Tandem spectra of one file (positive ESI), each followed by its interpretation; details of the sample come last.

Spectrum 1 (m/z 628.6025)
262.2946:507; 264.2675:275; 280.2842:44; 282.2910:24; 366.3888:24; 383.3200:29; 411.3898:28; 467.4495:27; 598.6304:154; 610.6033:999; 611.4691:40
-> Ion formula C42H78NO2+; adduct and structure open. This scan alone may not settle the call. Some main peaks are unassigned, so the spectrum may be mixed. Retention 23.6 min.

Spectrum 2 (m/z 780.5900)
294.3530:27; 389.3683:411; 392.2806:999 = C23H38NO4+; 392.9313:28; 639.6347:42; 762.6435:134
-> Best ion formula, uncertain: C45H83NO7P+. Retention 22.8 min.

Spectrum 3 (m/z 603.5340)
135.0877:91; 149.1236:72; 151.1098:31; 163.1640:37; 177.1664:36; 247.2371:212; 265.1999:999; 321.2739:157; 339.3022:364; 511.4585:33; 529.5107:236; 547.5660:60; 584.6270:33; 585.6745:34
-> Best ion formula, uncertain: C39H71O4+. Some main peaks are unassigned, so the spectrum may be mixed. Retention 23.4 min.

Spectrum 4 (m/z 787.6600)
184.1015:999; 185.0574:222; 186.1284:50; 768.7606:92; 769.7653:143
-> A weak lead: SM 40:2;O2, C45H89N2O6P, [M+H]+. The selected precursor is its M+2 isotope peak. (p = 0.55). Retention 22.2 min.

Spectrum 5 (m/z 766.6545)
264.2792:650; 340.3755:31; 574.5975:45; 586.6062:999; 588.5936:163; 604.6029:300 = C40H78NO2+; 641.6365:26
-> Ion C46H88NO7+, likely [M+H-H2O]+ of C46H89NO8; structure open. This scan alone may not settle the call. (p = 0.92). Retention 23.5 min.

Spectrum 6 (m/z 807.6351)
146.9820:109 = C2H5NaO4P+; 584.5776:28; 602.5887:22; 624.5694:999; 748.5626:313 = C42H80NNaO6P+ (C3H9N lost); 807.6398:26 = C45H89N2NaO6P+ (precursor)
-> A weak lead: SM 40:2;O2, C45H89N2O6P, [M+Na]+. (p = 0.51). Retention 22.4 min.

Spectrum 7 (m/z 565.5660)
281.2961:226 = C18H37N2+; 282.2798:999 = C18H36NO+; 283.2831:114; 299.3065:337 = C18H39N2O+; 300.3099:40; 309.3273:221 = C20H41N2+; 310.3111:973 = C20H40NO+; 311.3146:123; 327.3377:338 = C20H43N2O+; 328.3411:44
-> Likely N-[2-(hexadecanoylamino)ethyl]octadecanamide, CCCCCCCCCCCCCCCCCC(=O)NCCNC(=O)CCCCCCCCCCCCCCC or a close isomer (C36H72N2O2, [M+H]+). Likely class: Fatty Acyls. (p = 0.73). Retention 22.8 min.
Ranked candidates for C36H72N2O2 [M+H]+: N-[2-(hexadecanoylamino)ethyl]octadecanamide, CCCCCCCCCCCCCCCCCC(=O)NCCNC(=O)CCCCCCCCCCCCCCC (0.73); something else (0.27)

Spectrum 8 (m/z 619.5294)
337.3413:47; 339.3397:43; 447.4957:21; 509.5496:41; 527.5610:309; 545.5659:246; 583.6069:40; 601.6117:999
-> Reads as inorganic or metal-containing ion. (p = 0.80). Retention 22.5 min.

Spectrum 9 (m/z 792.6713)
252.2694:142 = C17H34N+; 264.2689:999 = C18H34N+; 265.2722:144; 282.2797:141 = C18H36NO+; 612.6099:21; 614.6248:42 = C42H80NO+; 630.6204:23
-> A weak lead: HexCer 42:2;O2, C48H91NO8, [M+H-H2O]+. (p = 0.70). Retention 23.4 min.

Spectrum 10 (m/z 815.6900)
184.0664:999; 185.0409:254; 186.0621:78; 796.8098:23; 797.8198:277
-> Best ion formula, uncertain: C47H94N2O6P+. The selected precursor is its M+2 isotope peak. Retention 23.4 min.

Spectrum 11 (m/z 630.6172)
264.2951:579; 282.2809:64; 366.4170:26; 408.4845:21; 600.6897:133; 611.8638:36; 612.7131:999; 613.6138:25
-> Ion formula C42H80NO2+; adduct and structure open. This scan alone may not settle the call. Some main peaks are unassigned, so the spectrum may be mixed. Retention 23.5 min.

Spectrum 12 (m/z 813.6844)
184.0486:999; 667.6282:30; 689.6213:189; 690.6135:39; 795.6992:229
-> Best ion formula, uncertain: C47H94N2O6P+. This scan alone may not settle the call. Retention 22.9 min.

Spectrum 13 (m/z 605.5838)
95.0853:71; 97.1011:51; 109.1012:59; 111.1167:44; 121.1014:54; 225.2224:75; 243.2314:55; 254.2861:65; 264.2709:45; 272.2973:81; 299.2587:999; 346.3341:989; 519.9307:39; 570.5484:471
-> Reads as inorganic or metal-containing ion. This scan alone may not settle the call. (p = 0.78). Retention 22.7 min.

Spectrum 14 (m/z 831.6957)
125.0000:38; 184.0737:999 = C5H15NO4P+
-> Ion C47H96N2O7P+, likely [M+H]+ of C47H95N2O7P; structure open. (p = 0.85). Retention 22.5 min.

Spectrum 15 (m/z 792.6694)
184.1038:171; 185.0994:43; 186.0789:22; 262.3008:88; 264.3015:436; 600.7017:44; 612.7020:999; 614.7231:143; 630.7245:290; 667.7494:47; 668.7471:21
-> Best ion formula, uncertain: C48H90NO7+. This scan alone may not settle the call. Some main peaks are unassigned, so the spectrum may be mixed. Retention 23.6 min.

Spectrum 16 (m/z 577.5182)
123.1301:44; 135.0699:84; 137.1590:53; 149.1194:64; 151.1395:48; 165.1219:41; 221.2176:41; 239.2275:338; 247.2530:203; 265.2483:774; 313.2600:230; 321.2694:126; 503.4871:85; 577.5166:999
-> Ion formula C37H69O4+; adduct and structure open. This scan alone may not settle the call. Some main peaks are unassigned, so the spectrum may be mixed. Retention 23.3 min.

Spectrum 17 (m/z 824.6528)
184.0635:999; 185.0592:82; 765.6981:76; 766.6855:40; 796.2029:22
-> Best ion formula, uncertain: C48H91NO7P+. Retention 22.9 min.

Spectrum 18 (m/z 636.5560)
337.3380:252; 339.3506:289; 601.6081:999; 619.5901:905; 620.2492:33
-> Best ion formula, uncertain: C39H74NO5+. This scan alone may not settle the call. Some main peaks are unassigned, so the spectrum may be mixed. Retention 22.6 min.

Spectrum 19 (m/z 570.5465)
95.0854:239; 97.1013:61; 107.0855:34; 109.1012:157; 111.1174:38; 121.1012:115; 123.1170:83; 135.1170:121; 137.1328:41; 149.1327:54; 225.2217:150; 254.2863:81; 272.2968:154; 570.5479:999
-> Fragments with one fitting formula: 149.1327 C11H17+, 137.1328 C10H17+, 135.1170 C10H15+, 123.1170 C9H15+, 121.1012 C9H13+, 111.1174 C8H15+, 109.1012 C8H13+, 107.0855 C8H11+, 97.1013 C7H13+, 95.0854 C7H11+. Retention 22.7 min.

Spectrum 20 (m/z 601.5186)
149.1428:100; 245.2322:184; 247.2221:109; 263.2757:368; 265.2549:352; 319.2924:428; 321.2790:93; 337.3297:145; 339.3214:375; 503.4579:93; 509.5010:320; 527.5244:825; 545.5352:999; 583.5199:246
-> Best ion formula, uncertain: C39H69O4+. Some main peaks are unassigned, so the spectrum may be mixed. Retention 22.5 min.

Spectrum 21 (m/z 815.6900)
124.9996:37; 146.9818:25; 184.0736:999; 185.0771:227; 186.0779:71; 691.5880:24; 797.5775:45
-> A weak lead: SM 42:2;O2, C47H93N2O6P, [M+H]+. The selected precursor is its M+2 isotope peak. (p = 0.58). Retention 23.0 min.

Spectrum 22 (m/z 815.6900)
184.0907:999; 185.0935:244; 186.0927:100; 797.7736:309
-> Best ion formula, uncertain: C47H94N2O6P+. The selected precursor is its M+2 isotope peak. Retention 23.3 min.

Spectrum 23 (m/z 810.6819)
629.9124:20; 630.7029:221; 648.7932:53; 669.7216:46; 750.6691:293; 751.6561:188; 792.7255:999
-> Best ion formula, uncertain: C48H92NO8+. This scan alone may not settle the call. Some main peaks are unassigned, so the spectrum may be mixed. Retention 23.5 min.

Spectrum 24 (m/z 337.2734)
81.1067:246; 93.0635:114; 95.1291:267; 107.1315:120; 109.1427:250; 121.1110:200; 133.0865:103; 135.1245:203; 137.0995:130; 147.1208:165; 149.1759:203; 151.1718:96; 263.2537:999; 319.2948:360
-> Best ion formula, uncertain: C21H37O3+. This scan alone may not settle the call. Some main peaks are unassigned, so the spectrum may be mixed. Retention 22.5 min.

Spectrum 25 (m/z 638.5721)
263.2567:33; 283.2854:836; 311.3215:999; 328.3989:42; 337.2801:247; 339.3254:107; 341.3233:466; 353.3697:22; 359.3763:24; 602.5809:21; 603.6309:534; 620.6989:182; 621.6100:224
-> Best ion formula, uncertain: C39H76NO5+. Some main peaks are unassigned, so the spectrum may be mixed. Retention 23.6 min.

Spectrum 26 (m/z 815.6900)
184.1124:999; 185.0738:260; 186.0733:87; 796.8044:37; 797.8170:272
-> Probably SM 42:2;O2, C47H93N2O6P, as [M+H]+. The selected precursor is its M+2 isotope peak. (p = 0.76). Retention 23.1 min.

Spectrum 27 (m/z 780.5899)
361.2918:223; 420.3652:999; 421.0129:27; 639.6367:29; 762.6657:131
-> Best ion formula, uncertain: C45H83NO7P+. This scan alone may not settle the call. Retention 23.1 min.

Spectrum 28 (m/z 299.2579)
95.0854:174 = C7H11+; 97.1010:36 = C7H13+; 103.0754:26 = C5H11O2+; 109.1012:108 = C8H13+; 111.1169:23 = C8H15+; 117.0911:13 = C6H13O2+; 123.1169:53 = C9H15+; 137.1327:32 = C10H17+; 151.1483:15 = C11H19+; 199.0736:13; 225.2216:60 = C15H29O+ (C3H6O2 lost); 243.2321:170 = C15H31O2+ (C3H4O lost); 282.2795:101; 299.2584:999 = C18H35O3+ (precursor)
-> A weak lead: MG 15:0, C18H36O4, [M+H-H2O]+. (p = 0.64). Retention 22.8 min.

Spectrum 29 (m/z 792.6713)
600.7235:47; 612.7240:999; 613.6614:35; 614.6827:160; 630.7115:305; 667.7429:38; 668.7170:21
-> Ion formula C48H90NO7+; adduct and structure open. This scan alone may not settle the call. Some main peaks are unassigned, so the spectrum may be mixed. Retention 23.4 min.

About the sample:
Organism: Homo sapiens
Mass spectrometer: LTQ Velos ETD
Method: LC-MS/MS lipidomics, positive mode
Material: blood plasma
Data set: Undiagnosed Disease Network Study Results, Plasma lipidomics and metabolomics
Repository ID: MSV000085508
